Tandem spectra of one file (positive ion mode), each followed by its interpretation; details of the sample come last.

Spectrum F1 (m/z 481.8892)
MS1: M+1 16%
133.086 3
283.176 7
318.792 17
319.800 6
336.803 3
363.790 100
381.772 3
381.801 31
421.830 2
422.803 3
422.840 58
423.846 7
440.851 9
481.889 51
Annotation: Likely inorganic or metal-containing ion. (p = 0.80). Observed at 1293 s. Collision energy 21.

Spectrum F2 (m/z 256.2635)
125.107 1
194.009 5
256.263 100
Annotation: The ion is C16H34NO+. Possibly formed in the source. The spectrum may be mixed. Observed at 1294 s. Collision energy 21.

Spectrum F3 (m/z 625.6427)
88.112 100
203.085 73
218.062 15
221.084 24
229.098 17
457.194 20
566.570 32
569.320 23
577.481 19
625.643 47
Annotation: Precursor loses C3H9N to 566.570. No confident formula. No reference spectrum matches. Observed at 1294 s. Collision energy 21.

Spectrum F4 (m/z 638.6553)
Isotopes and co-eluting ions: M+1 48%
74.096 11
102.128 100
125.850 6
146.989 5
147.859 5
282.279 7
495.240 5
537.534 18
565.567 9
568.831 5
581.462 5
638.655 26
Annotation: Formula candidates: C40H84N3O2+ (63% of fragment height). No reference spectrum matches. Observed at 1296 s. Collision energy 21.

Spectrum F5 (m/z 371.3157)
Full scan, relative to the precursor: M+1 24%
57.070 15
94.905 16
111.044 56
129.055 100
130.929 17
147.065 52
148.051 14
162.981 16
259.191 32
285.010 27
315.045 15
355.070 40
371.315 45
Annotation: [M+H]+ of C22H42O4; best candidate, uncertain: Di(2-ethylhexyl) adipate, CCCCC(CC)COC(=O)CCCCC(=O)OCC(CC)CCCC. Class: Fatty Acyls. (p = 0.69). Observed at 1297 s. Collision energy 21.
Chance of each structure for C22H42O4 [M+H]+: Di(2-ethylhexyl) adipate, CCCCC(CC)COC(=O)CCCCC(=O)OCC(CC)CCCC 69%; Dioctyl adipate, CCCCCCCCOC(=O)CCCCC(=O)OCCCCCCCC 7%; something else 24%
Peak assignments: 371.315: C22H43O4+ (precursor); 259.191: C14H27O4+; 147.065: C6H11O4+; 129.055: C6H9O3+; 111.044: C6H7O2+; 57.070: C4H9+

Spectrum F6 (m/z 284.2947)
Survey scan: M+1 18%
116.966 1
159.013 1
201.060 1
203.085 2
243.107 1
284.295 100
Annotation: Best ion formula, uncertain: C18H38NO+. A better scan would help confirm this. Observed at 1298 s. Collision energy 21.

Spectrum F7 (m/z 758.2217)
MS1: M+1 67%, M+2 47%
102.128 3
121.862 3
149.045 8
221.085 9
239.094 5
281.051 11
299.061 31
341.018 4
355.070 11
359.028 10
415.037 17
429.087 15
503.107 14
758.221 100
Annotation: No confident formula. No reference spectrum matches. Observed at 1298 s. Collision energy 21.

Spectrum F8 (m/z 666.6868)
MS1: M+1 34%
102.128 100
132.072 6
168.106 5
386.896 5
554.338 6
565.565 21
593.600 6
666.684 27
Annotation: Formula candidates: C42H88N3O2+ (55% of fragment height). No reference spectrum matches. Observed at 1298 s. Collision energy 21.

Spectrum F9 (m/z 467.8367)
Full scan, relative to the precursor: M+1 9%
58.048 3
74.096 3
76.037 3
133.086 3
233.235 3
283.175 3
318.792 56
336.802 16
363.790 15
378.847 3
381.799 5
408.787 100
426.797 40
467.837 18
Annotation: Likely inorganic or metal-containing ion. (p = 0.80). Observed at 1299 s. Collision energy 21.

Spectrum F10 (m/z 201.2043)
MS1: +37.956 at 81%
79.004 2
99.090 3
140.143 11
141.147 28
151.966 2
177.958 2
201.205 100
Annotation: The ion is C12H26NO+. The selected precursor is its M+1 isotope peak. Observed at 1300 s. Collision energy 21.

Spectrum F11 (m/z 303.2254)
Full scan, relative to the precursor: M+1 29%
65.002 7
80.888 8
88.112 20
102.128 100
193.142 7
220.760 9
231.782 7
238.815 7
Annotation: No confident formula. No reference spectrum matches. Observed at 1301 s. Collision energy 21.

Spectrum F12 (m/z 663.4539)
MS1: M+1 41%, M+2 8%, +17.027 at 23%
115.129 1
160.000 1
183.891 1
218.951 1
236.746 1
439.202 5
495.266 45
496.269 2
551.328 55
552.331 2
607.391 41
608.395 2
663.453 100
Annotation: Likely Tris(2,4-di-tert-butylphenyl)phosphate, CC(C)(C)c1ccc(OP(=O)(Oc2ccc(C(C)(C)C)cc2C(C)(C)C)Oc2ccc(C(C)(C)C)cc2C(C)(C)C)c(C(C)(C)C)c1 (C42H63O4P, [M+H]+). Class: Organic phosphoric acids and derivatives. (p = 0.81). Observed at 1301 s. Collision energy 21.
Chance of each structure for C42H63O4P [M+H]+: Tris(2,4-di-tert-butylphenyl)phosphate, CC(C)(C)c1ccc(OP(=O)(Oc2ccc(C(C)(C)C)cc2C(C)(C)C)Oc2ccc(C(C)(C)C)cc2C(C)(C)C)c(C(C)(C)C)c1 81%; something else 19%
Peak assignments: 663.453: C42H64O4P+ (precursor); 607.391: C38H56O4P+; 551.328: C34H48O4P+; 495.266: C30H40O4P+; 439.202: C26H32O4P+

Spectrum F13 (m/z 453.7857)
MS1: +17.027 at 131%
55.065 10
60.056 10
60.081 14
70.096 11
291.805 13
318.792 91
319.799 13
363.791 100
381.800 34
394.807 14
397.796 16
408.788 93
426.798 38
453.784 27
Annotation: Likely inorganic or metal-containing ion. (p = 0.80). Observed at 1302 s. Collision energy 21.

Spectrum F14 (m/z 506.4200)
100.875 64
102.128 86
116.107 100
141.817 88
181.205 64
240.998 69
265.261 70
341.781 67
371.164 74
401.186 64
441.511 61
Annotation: Best ion formula, uncertain: C31H56NO4+. Some main peaks are unassigned, so the spectrum may be mixed. The spectrum may be mixed. Observed at 1303 s. Collision energy 21.

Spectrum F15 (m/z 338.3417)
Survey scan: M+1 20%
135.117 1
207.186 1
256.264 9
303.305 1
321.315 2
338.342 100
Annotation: Ion C22H44NO+, likely [M+H]+ of C22H43NO; structure open. (p = 0.86). Observed at 1304 s. Collision energy 21.
Peak assignments: 338.342: C22H44NO+ (precursor); 321.315: C22H41O+; 303.305: C22H39+; 256.264: C16H34NO+; 135.117: C10H15+

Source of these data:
Organism: Homo sapiens; human cytomegalovirus
Mass spectrometer: Thermo Orbitrap Exploris 240
Dose: 100 ug/mL
Strain: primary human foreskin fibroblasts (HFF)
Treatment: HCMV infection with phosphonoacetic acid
Material: cultured primary fibroblast cells
Method: positive mode, reversed phase C18
Time: 72 hours post infection
Project: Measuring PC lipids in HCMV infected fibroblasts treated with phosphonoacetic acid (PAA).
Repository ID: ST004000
